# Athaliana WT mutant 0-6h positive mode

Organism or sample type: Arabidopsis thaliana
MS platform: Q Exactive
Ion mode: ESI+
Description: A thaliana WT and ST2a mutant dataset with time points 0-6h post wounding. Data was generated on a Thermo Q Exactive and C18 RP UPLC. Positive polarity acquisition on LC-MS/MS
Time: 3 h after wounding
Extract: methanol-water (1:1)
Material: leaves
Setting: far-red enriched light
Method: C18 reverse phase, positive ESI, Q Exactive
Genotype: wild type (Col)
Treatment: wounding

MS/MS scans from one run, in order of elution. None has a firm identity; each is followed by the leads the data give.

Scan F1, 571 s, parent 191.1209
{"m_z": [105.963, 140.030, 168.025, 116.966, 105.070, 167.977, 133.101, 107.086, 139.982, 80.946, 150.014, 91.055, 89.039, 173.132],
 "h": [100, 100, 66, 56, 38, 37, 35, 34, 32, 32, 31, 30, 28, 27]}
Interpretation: Ion formula probably C8H19N2OS+. This ion alone may not settle the call. Some main peaks are unassigned, so the spectrum may be mixed.

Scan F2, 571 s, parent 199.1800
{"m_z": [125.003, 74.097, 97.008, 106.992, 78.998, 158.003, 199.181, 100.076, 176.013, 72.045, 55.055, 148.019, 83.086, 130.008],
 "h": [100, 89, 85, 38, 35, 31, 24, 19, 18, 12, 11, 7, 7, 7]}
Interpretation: C11H23N2O+; most likely C11H22N2O as [M+H]+. No structure assigned. Some main peaks are unassigned, so the spectrum may be mixed.

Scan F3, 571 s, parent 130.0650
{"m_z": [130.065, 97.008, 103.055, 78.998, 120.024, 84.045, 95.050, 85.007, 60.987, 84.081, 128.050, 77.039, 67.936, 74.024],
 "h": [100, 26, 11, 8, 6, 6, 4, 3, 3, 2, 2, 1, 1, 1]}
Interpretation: Ion formula C9H8N+; adduct and structure open.

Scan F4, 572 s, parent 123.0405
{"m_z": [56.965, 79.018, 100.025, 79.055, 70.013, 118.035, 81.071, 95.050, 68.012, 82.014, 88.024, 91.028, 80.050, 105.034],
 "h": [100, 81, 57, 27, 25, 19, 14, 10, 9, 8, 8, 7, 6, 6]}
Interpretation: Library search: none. No confident formula.

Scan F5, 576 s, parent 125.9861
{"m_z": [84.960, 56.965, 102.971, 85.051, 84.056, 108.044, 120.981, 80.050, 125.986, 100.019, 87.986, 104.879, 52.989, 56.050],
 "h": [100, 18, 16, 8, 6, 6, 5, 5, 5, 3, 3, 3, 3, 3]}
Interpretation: Likely calcium adduct ion: CaC3H4NO2+. Estimated probability 0.65.

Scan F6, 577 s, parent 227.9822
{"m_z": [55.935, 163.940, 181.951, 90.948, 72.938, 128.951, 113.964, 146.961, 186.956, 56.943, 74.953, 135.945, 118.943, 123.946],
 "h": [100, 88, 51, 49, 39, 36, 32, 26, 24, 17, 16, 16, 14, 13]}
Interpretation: Reads as inorganic or metal-containing ion. Estimated probability 0.80.

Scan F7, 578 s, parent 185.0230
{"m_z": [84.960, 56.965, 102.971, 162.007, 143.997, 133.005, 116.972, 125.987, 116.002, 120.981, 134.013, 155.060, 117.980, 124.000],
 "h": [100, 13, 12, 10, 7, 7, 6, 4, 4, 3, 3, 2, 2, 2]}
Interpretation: Likely calcium adduct ion: CaC5H9N2O3+. Estimated probability 0.93.

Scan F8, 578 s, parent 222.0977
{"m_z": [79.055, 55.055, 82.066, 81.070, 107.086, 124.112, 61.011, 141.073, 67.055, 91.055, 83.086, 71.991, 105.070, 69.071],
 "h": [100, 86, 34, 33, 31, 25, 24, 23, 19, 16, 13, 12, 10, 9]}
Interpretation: Ion formula probably C9H20NOS2+. Estimated probability 0.59.
Structure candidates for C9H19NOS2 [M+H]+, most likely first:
- N-hydroxy-8-methylsulfanyloctanethioamide, CSCCCCCCCC(S)=NO (in silico): 0.12
- other: 0.88
Annotated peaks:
- 55.055 C4H7+
- 61.011 C2H5S+
- 67.055 C5H7+
- 69.071 C5H9+
- 71.991 C2H2NS+
- 79.055 C6H7+
- 81.070 C6H9+
- 82.066 C5H8N+
- 83.086 C6H11+
- 91.055 C7H7+
- 105.070 C8H9+
- 107.086 C8H11+
- 124.112 C8H14N+ (loss of CH6OS2)
- 141.073 C8H13S+ (loss of CH7NOS)

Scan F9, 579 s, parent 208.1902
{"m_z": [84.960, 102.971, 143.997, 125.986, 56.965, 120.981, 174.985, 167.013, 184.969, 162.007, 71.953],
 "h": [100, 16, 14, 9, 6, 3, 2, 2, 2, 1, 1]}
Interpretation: Ion formula probably C10H26NO3+. This spectrum alone may not be enough to confirm it. Some main peaks are unassigned, so the spectrum may be mixed.

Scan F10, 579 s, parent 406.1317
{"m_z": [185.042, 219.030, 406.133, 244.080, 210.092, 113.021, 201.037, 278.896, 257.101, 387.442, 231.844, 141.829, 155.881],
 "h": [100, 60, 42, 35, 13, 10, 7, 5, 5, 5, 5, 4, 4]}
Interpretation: Tentatively CSCCCCCCCC(=NO)SC1OC(CO)C(O)C(O)C1O or a related isomer (C15H29NO6S2, [M+Na]+). Estimated probability 0.52.
Structure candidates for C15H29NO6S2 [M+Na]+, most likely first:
- CSCCCCCCCC(=NO)SC1OC(CO)C(O)C(O)C1O: 0.39
- other: 0.61
Annotated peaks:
- 113.021 C3H6NaO3+
- 406.133 C15H29NNaO6S2+ precursor

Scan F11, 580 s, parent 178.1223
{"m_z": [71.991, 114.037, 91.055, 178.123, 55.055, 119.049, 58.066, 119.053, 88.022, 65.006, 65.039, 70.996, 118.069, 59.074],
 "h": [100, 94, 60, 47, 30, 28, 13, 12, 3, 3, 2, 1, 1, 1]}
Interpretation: C11H16NO+; most likely C11H16NO as [M]+. No structure assigned. Some main peaks are unassigned, so the spectrum may be mixed.

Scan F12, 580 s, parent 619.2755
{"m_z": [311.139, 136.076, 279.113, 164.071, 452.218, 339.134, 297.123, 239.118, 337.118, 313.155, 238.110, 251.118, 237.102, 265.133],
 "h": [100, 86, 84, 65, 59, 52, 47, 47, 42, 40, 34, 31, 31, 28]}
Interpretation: Ion formula probably C33H39N4O8+. Estimated probability 0.59.
Annotated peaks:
- 136.076 C8H10NO+
- 164.071 C9H10NO2+
- 237.102 C15H13N2O+
- 238.110 C15H14N2O+•
- 239.118 C15H15N2O+
- 251.118 C16H15N2O+
- 265.133 C17H17N2O+
- 279.113 C17H15N2O2+
- 297.123 C17H17N2O3+
- 311.139 C18H19N2O3+
- 313.155 C18H21N2O3+
- 337.118 C19H17N2O4+
- 339.134 C19H19N2O4+
- 452.218 C25H30N3O5+

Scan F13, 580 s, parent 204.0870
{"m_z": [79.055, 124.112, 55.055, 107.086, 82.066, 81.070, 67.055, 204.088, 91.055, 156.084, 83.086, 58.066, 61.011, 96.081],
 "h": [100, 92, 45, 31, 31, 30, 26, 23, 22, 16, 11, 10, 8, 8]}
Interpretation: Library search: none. Candidate ion formulas, none certain: C9H18NS2+, score 0.84; C8H14NO5+, score 0.14. If right, neutral C9H17NS2, [M+H]+. Under C9H18NS2+: assigned ions: 156.084 C8H14NS+, 124.112 C8H14N+, 107.086 C8H11+, 96.081 C6H10N+, 91.055 C7H7+, 83.086 C6H11+, 82.066 C5H8N+, 81.070 C6H9+, 79.055 C6H7+, 67.055 C5H7+, 61.011 C2H5S+, 58.066 C3H8N+, 55.055 C4H7+. Neutral losses: CH4S to 156.084.

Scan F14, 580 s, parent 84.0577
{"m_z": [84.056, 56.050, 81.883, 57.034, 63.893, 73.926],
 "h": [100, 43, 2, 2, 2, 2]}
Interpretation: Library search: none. No confident formula. Low-mass fragments fit 57.034 C3H5O+, 56.050 C3H6N+.

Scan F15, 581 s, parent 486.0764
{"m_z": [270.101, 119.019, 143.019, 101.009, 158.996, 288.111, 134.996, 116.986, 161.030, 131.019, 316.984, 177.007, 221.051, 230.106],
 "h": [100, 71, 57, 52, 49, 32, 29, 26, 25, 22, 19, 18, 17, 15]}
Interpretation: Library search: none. No confident formula.

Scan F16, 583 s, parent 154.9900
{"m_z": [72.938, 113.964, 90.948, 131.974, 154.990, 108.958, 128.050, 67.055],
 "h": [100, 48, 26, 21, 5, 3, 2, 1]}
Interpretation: Reads as inorganic or metal-containing ion. Estimated probability 0.80.

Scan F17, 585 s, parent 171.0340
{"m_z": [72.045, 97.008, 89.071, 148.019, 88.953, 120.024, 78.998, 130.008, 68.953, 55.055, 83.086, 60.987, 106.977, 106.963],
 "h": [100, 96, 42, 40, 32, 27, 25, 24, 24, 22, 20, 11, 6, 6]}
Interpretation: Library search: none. No confident formula. Low-mass fragments fit 55.055 C4H7+.

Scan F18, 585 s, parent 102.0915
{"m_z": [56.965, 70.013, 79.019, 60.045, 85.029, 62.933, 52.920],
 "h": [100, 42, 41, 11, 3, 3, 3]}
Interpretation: Ion formula probably C5H12NO+. This spectrum alone may not be enough to confirm it. Some main peaks are unassigned, so the spectrum may be mixed.

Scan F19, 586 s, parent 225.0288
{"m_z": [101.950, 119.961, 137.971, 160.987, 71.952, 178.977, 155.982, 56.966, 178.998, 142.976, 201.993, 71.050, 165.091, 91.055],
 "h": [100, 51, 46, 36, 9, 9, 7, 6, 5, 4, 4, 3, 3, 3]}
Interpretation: Reads as inorganic or metal-containing ion. Estimated probability 0.80.

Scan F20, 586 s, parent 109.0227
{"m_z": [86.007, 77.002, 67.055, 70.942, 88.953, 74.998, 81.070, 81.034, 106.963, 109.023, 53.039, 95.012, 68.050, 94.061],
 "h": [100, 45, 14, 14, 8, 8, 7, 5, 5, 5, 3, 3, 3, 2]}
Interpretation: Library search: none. No confident formula.

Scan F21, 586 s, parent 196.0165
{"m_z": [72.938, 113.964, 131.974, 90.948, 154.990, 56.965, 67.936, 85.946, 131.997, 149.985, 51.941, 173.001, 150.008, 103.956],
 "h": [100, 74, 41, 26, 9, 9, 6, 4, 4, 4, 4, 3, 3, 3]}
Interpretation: Reads as inorganic or metal-containing ion. Estimated probability 0.80.

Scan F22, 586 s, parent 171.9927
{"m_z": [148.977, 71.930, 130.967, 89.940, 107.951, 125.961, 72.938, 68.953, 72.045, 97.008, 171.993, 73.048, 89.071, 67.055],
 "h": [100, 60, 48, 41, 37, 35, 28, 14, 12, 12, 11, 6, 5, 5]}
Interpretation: Reads as inorganic or metal-containing ion. Estimated probability 0.80.

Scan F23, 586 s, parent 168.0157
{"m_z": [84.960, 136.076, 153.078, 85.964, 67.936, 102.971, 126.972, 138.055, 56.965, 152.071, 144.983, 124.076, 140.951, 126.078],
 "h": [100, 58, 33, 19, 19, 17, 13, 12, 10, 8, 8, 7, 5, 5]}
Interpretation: Reads as inorganic or metal-containing ion. Estimated probability 0.80.

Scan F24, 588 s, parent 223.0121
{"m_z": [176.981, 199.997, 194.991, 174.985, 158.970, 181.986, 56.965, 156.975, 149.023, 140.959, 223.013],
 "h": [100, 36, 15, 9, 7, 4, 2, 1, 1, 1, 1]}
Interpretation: Reads as metal adduct ion. Estimated probability 0.66.

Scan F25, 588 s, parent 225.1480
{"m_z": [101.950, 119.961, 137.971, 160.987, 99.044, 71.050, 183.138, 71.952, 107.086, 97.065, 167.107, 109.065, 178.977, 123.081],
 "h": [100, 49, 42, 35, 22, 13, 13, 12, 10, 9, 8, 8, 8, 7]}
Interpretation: Ion formula probably C13H21O3+. Some main peaks are unassigned, so the spectrum may be mixed.

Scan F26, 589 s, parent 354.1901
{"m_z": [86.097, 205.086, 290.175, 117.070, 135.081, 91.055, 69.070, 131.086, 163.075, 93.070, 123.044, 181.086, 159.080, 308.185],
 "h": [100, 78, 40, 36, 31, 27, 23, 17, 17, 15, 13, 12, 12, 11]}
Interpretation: Tentatively CCC(C)C(NC(=O)CC1CCC(=O)C1CC=CCC(=O)O)C(=O)O or a related isomer (C18H27NO6, [M+H]+). Likely class: Carboxylic acids and derivatives. Estimated probability 0.51.
Structure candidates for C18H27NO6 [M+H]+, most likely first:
- CCC(C)C(NC(=O)CC1CCC(=O)C1CC=CCC(=O)O)C(=O)O: 0.22
- other: 0.78
Annotated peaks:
- 69.070 C5H9+
- 86.097 C5H12N+
- 91.055 C7H7+
- 93.070 C7H9+
- 117.070 C9H9+
- 123.044 C7H7O2+
- 131.086 C10H11+
- 135.081 C9H11O+
- 159.080 C11H11O+
- 163.075 C10H11O2+
- 181.086 C10H13O3+
- 205.086 C12H13O3+
- 290.175 C17H24NO3+ (loss of CH2O2 + H2O)

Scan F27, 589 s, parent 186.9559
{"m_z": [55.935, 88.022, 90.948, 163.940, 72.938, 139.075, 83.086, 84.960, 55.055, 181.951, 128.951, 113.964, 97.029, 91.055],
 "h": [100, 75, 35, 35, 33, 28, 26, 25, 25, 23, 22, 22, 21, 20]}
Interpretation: Reads as inorganic or metal-containing ion. Estimated probability 0.80.

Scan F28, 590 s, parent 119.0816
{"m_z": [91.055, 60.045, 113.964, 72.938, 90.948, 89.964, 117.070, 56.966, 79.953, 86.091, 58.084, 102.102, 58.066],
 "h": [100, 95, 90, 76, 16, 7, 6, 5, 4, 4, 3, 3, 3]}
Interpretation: Ion formula probably C4H11N2O2+. Some main peaks are unassigned, so the spectrum may be mixed.

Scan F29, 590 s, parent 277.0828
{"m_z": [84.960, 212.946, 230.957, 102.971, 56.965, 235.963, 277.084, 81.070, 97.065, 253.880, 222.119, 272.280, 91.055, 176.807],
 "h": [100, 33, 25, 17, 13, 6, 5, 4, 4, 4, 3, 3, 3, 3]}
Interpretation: Ion formula C13H18KO4+; adduct and structure open. This ion alone may not settle the call. Some main peaks are unassigned, so the spectrum may be mixed.
